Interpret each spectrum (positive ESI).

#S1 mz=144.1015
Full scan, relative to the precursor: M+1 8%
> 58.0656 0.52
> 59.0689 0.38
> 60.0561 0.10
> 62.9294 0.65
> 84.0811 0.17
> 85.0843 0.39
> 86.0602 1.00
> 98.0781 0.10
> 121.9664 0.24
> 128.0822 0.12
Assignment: Ion formula C7H14NO2+; adduct and structure open. RT = 10.2 min CE 53.

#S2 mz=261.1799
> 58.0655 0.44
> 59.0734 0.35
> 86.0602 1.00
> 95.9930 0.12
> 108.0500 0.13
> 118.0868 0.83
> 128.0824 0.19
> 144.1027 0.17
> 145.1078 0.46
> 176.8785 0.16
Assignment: Formula: undetermined. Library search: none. RT = 10.2 min CE 53.

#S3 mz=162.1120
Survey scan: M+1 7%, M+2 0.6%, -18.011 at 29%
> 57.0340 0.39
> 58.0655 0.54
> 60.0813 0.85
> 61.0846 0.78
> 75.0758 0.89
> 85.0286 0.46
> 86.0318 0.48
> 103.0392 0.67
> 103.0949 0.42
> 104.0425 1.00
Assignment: Ion formula C7H16NO3+; adduct and structure open. Some main peaks are unassigned, so the spectrum may be mixed. RT = 10.5 min CE 53.

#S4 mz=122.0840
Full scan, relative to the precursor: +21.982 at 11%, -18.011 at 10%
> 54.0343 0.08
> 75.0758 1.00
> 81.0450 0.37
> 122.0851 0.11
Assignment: Formula: undetermined. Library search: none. RT = 10.6 min CE 53.

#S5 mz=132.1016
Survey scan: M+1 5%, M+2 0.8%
> 64.0288 0.05
> 69.0702 0.12 = C5H9+ (CH5NO2 lost)
> 86.0605 0.05 = C4H8NO+ (C2H6O lost)
> 86.0967 1.00 = C5H12N+ (CH2O2 lost)
> 91.0296 0.07
Assignment: Tentatively Isoleucine, CCC(C)C(N)C(=O)O or a related isomer (C6H13NO2, [M+H]+). RT = 10.6 min CE 53.
Chance of each structure for C6H13NO2 [M+H]+: Isoleucine, CCC(C)C(N)C(=O)O (26%) | Leucine, CC(C)CC(N)C(=O)O (9%) | Norleucine, CCCCC(N)C(=O)O (3%) | not listed (62%)

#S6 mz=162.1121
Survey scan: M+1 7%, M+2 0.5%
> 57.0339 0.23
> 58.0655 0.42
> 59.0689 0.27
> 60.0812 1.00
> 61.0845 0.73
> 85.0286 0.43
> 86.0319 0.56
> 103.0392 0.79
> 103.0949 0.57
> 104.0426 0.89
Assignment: Ion formula C7H16NO3+; adduct and structure open. Some main peaks are unassigned, so the spectrum may be mixed. RT = 10.9 min CE 53.

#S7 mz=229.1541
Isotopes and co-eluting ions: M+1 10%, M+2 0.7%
> 58.0656 0.24 = C3H8N+
> 59.0689 0.06
> 60.0811 0.08 = C3H10N+ protonated trimethylamine
> 68.0499 0.06 = C4H6N+
> 70.0654 1.00 = C4H8N+ pyrrolinium (proline/pyrrolidine immonium)
> 71.0687 0.53
> 96.0810 0.11 = C6H10N+
> 97.0845 0.11
> 142.0867 0.15 = C7H12NO2+ (C4H9NO lost)
> 143.0903 0.21
Assignment: Likely Tmap, CC(C(=O)N1CCCC1C(=O)[O-])[N+](C)(C)C (C11H21N2O3, [M]+). Class: Carboxylic acids and derivatives. RT = 10.9 min CE 53.
Chance of each structure for C11H20N2O3 [M]+: Tmap, CC(C(=O)N1CCCC1C(=O)[O-])[N+](C)(C)C (75%) | not listed (25%)

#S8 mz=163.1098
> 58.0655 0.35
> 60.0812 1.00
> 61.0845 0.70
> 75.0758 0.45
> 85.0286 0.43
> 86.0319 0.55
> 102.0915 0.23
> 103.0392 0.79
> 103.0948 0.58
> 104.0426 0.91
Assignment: Formula: undetermined. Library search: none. The spectrum may be mixed. RT = 11.0 min CE 53.

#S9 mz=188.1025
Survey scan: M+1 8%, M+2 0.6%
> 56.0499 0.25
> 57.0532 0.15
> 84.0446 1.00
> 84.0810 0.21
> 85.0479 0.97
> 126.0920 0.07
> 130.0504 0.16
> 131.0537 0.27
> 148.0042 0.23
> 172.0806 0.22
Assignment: Ion formula C7H14N3O3+; adduct and structure open. This scan alone may not settle the call. RT = 11.1 min CE 53.

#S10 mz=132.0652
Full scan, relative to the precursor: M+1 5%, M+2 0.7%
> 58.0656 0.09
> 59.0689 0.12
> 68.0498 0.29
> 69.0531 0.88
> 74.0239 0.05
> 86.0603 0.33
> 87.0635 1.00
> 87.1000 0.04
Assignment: Ion formula C5H10NO3+; adduct and structure open. Some main peaks are unassigned, so the spectrum may be mixed. RT = 11.2 min CE 53.

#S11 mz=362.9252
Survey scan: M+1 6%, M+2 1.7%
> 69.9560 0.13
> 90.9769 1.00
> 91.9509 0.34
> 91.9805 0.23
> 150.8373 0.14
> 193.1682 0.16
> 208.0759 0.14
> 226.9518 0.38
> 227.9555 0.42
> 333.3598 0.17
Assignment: Likely inorganic or metal-containing ion. RT = 11.5 min CE 53.

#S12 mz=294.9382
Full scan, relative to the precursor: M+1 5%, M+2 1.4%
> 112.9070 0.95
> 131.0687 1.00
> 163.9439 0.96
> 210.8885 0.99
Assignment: Likely inorganic or metal-containing ion. RT = 11.6 min CE 53.

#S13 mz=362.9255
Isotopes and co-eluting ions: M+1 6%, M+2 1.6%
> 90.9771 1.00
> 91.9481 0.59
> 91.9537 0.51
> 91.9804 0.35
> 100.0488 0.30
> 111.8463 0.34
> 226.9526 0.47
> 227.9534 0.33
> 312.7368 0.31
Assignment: Likely inorganic or metal-containing ion. RT = 11.9 min CE 53.

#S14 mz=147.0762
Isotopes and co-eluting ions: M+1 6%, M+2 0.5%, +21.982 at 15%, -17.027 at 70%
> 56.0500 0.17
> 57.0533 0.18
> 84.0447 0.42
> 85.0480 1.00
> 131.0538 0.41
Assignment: Ion formula C5H11N2O3+; adduct and structure open. Some main peaks are unassigned, so the spectrum may be mixed. RT = 12.0 min CE 53.

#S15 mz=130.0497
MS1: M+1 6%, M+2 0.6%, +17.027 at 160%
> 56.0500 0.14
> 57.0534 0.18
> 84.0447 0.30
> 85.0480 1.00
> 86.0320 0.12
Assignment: Ion formula C5H8NO3+; adduct and structure open. Some main peaks are unassigned, so the spectrum may be mixed. RT = 12.0 min CE 53.

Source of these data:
Organism: Rattus norvegicus
MS platform: Thermo Q Exactive Orbitrap
This injection: material: serum; treatment: vehicle (saline); time: 3 weeks treatment; health: control (group housed); group: Control; chromatography: HILIC; SeQuant ZIC-HILIC (150 x 2.1mm,5um)
Project: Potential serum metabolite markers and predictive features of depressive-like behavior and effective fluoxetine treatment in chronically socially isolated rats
